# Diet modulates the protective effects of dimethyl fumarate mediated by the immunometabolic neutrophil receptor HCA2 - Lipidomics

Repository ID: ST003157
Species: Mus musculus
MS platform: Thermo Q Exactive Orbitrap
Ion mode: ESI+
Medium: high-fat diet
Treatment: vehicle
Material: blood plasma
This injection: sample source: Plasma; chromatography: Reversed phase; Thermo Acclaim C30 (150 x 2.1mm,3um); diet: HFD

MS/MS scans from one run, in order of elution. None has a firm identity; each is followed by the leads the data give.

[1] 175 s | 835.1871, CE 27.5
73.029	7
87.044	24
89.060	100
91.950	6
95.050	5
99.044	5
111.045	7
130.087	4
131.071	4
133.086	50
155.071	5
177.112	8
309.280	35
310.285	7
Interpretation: By mass alone: 155.071 C8H11O3+, 89.060 C4H9O2+, 87.044 C4H7O2+, 73.029 C3H5O2+. Often a marker: 89.060 (polyethylene glycol unit); isomers are possible. The spectrum may be mixed.

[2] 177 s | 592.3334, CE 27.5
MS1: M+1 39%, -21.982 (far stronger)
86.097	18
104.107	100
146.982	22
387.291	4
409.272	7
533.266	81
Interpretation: Tentatively the lipid LPC 22:5 (C30H52NO7P, [M+Na]+). Confidence 0.57.
Fragment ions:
- 533.266 = C27H43NaO7P+
- 146.982 = C2H5NaO4P+
- 104.107 = C5H14NO+
- 86.097 = C5H12N+

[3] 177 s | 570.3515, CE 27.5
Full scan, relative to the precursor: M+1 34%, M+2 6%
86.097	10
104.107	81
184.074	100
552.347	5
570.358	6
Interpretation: Tentative composition C30H53NO7P+. Confidence 0.62.
Fragment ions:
- 570.358 = C30H53NO7P+ precursor
- 552.347 = C30H51NO6P+
- 184.074 = C5H15NO4P+
- 104.107 = C5H14NO+
- 86.097 = C5H12N+

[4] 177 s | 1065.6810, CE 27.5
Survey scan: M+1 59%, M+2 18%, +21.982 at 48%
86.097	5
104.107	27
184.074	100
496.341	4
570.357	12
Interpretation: Tentatively the lipid LPC 18:1 (C26H52NO7P, [2M+Na]+). Another ion of the same compound would help confirm this. Confidence 0.65.
Fragment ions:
- 104.107 = C5H14NO+
- 86.097 = C5H12N+

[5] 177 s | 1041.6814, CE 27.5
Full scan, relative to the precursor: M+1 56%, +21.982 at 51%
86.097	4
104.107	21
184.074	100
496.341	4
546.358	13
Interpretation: Tentative composition C52H101N2O14P2+. What was isolated is the M+2 isotope of that ion. Confidence 0.71.

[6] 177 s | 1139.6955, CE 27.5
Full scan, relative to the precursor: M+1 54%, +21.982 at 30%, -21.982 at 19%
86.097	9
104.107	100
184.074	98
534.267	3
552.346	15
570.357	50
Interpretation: Tentative composition C60H105N2O14P2+. Another ion of the same compound would help confirm this. Confidence 0.51.
Fragment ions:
- 184.074 = C5H15NO4P+
- 104.107 = C5H14NO+
- 86.097 = C5H12N+

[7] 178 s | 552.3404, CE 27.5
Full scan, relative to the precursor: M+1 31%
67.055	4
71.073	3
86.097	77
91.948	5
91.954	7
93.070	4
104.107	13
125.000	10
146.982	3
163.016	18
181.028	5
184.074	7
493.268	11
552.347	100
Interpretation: Precursor loses C3H9N to 493.268. By mass alone: 104.107 C5H14NO+, 93.070 C7H9+, 86.097 C5H12N+, 67.055 C5H7+. Often a marker: 104.107 (choline); isomers are possible.

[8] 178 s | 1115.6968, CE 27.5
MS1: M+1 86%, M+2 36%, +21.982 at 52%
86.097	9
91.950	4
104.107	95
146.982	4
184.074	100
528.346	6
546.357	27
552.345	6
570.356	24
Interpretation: Tentative composition C56H104N2NaO14P2+. What was isolated is the M+2 isotope of that ion. Confidence 0.81.

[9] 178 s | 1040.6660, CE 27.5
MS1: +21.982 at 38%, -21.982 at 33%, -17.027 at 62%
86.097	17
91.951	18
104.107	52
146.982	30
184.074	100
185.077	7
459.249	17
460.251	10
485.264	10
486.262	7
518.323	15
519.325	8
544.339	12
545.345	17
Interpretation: By mass alone: 104.107 C5H14NO+, 86.097 C5H12N+. Often a marker: 104.107 (choline); isomers are possible.

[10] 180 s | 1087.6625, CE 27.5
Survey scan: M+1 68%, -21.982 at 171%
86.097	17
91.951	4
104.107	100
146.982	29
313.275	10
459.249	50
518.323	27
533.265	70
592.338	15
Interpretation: By mass alone: 104.107 C5H14NO+, 86.097 C5H12N+. Often a marker: 104.107 (choline), 86.097 (leucine or isoleucine immonium); isomers are possible.

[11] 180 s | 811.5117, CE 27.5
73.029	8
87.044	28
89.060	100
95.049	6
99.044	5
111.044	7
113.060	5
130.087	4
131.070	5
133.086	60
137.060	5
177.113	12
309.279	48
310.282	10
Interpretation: By mass alone: 89.060 C4H9O2+, 87.044 C4H7O2+, 73.029 C3H5O2+. Often a marker: 89.060 (polyethylene glycol unit); isomers are possible. The spectrum may be mixed.

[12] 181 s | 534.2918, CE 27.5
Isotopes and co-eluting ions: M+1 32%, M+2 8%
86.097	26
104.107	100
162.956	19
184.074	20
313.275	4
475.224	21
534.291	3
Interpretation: Tentatively the lipid LPC 16:0 (C24H50NO7P, [M+K]+). Another ion of the same compound would help confirm this. Confidence 0.63.
Fragment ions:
- 475.224 = C21H41KO7P+
- 162.956 = C2H5KO4P+
- 104.107 = C5H14NO+
- 86.097 = C5H12N+

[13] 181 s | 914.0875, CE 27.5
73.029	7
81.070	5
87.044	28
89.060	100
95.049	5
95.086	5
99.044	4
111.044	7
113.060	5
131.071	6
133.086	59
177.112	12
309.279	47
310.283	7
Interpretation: By mass alone: 95.086 C7H11+, 89.060 C4H9O2+, 87.044 C4H7O2+, 73.029 C3H5O2+. Often a marker: 89.060 (polyethylene glycol unit); isomers are possible. The spectrum may be mixed.

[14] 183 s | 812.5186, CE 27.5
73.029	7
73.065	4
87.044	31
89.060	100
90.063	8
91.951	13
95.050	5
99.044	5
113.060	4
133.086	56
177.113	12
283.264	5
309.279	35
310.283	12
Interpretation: By mass alone: 89.060 C4H9O2+, 87.044 C4H7O2+, 73.029 C3H5O2+. Often a marker: 89.060 (polyethylene glycol unit); isomers are possible. The spectrum may be mixed.

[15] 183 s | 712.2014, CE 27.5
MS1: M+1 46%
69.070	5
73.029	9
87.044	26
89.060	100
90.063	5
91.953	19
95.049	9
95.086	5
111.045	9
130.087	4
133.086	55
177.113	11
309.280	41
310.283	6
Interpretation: By mass alone: 89.060 C4H9O2+, 87.044 C4H7O2+, 73.029 C3H5O2+, 69.070 C5H9+. Often a marker: 89.060 (polyethylene glycol unit); isomers are possible.

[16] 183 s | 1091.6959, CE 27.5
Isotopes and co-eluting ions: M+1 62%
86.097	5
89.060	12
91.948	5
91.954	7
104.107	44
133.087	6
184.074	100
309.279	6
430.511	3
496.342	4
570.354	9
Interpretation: Tentative composition C56H105N2O14P2+. Confidence 0.66.
Fragment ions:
- 309.279 = C20H37O2+
- 184.074 = C5H15NO4P+
- 104.107 = C5H14NO+
- 86.097 = C5H12N+

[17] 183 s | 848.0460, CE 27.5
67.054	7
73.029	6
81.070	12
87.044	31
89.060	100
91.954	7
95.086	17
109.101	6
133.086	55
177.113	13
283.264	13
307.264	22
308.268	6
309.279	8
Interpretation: By mass alone: 109.101 C8H13+, 95.086 C7H11+, 89.060 C4H9O2+, 87.044 C4H7O2+, 81.070 C6H9+, 73.029 C3H5O2+, 67.054 C5H7+. Often a marker: 89.060 (polyethylene glycol unit); isomers are possible.

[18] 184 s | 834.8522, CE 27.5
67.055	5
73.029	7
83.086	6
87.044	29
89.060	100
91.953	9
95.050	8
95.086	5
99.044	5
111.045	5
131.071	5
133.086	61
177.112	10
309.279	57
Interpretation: By mass alone: 95.086 C7H11+, 89.060 C4H9O2+, 87.044 C4H7O2+, 83.086 C6H11+, 73.029 C3H5O2+. Often a marker: 89.060 (polyethylene glycol unit); isomers are possible.

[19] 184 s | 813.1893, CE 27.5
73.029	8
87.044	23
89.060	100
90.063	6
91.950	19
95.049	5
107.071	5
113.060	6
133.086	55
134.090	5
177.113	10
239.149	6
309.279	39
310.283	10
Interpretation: By mass alone: 89.060 C4H9O2+, 87.044 C4H7O2+, 73.029 C3H5O2+. Often a marker: 89.060 (polyethylene glycol unit); isomers are possible.

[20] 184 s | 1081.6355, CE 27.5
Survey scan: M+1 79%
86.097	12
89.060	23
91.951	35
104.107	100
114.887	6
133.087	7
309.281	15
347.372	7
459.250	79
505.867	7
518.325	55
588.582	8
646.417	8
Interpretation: By mass alone: 104.107 C5H14NO+, 89.060 C4H9O2+, 86.097 C5H12N+. Often a marker: 104.107 (choline), 89.060 (polyethylene glycol unit); isomers are possible.

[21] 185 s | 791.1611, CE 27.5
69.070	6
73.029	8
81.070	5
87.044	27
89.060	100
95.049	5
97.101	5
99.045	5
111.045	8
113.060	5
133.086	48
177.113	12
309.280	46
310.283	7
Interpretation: By mass alone: 97.101 C7H13+, 89.060 C4H9O2+, 87.044 C4H7O2+, 73.029 C3H5O2+, 69.070 C5H9+. Often a marker: 89.060 (polyethylene glycol unit); isomers are possible.

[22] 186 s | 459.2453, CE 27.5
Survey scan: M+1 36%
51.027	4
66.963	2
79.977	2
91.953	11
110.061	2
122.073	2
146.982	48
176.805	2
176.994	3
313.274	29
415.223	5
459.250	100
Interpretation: [M+Na]+ of C21H41O7P; a weak lead is C=COP(=O)(O)OCC(O)COC(=O)CCCCCCCCCCCCCCC or something close to it. Confidence 0.50.
Fragment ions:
- 459.250 = C21H41NaO7P+ precursor
- 313.274 = C19H37O3+
- 176.994 = C3H7NaO5P+
- 146.982 = C2H5NaO4P+
Chance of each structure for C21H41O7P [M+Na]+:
- 0.25 C=COP(=O)(O)OCC(O)COC(=O)CCCCCCCCCCCCCCC
- 0.10 CCCCCCCCCCCCCCCC(=O)OCC(O)COP1(=O)OCCO1 (in silico)
- 0.65 something else

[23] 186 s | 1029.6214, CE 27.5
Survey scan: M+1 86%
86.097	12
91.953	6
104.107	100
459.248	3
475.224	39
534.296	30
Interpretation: By mass alone: 104.107 C5H14NO+, 86.097 C5H12N+. Often a marker: 104.107 (choline); isomers are possible.

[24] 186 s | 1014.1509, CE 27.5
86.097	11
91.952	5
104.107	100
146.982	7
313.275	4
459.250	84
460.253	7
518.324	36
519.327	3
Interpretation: By mass alone: 104.107 C5H14NO+, 86.097 C5H12N+. Often a marker: 104.107 (choline); isomers are possible.

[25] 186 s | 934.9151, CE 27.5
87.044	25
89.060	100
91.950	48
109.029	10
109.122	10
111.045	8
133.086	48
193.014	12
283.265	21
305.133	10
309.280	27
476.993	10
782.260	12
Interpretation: By mass alone: 111.045 C6H7O2+, 109.029 C6H5O2+, 89.060 C4H9O2+, 87.044 C4H7O2+. Often a marker: 89.060 (polyethylene glycol unit); isomers are possible.

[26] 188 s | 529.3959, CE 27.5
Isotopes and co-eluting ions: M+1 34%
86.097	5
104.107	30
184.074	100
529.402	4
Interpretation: By mass alone: 104.107 C5H14NO+. Often a marker: 104.107 (choline); isomers are possible. Ranked ion formulas (unconfirmed): C25H58N2O7P+ 0.20.

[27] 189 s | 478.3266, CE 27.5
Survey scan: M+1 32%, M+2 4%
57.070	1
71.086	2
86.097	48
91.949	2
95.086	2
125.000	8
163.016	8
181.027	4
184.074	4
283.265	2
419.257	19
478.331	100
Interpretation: Probably LPC 16:0, C24H50NO7P, as [M+H-H2O]+. Confidence 0.82.
Fragment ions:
- 478.331 = C24H49NO6P+ precursor
- 419.257 = C21H40O6P+
- 283.265 = C18H35O2+
- 184.074 = C5H15NO4P+
- 181.027 = C5H10O5P+
- 163.016 = C5H8O4P+
- 125.000 = C2H6O4P+
- 86.097 = C5H12N+
- 71.086 = C5H11+

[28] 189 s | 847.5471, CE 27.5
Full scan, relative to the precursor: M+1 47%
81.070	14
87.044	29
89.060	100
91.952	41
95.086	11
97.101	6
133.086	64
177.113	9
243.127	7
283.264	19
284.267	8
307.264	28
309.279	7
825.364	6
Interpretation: By mass alone: 97.101 C7H13+, 95.086 C7H11+, 89.060 C4H9O2+, 87.044 C4H7O2+, 81.070 C6H9+. Often a marker: 89.060 (polyethylene glycol unit); isomers are possible.

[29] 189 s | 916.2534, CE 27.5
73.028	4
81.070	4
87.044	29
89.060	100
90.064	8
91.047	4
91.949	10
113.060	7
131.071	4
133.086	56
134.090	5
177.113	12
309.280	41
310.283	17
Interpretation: By mass alone: 89.060 C4H9O2+, 87.044 C4H7O2+. Often a marker: 89.060 (polyethylene glycol unit); isomers are possible. The spectrum may be mixed.
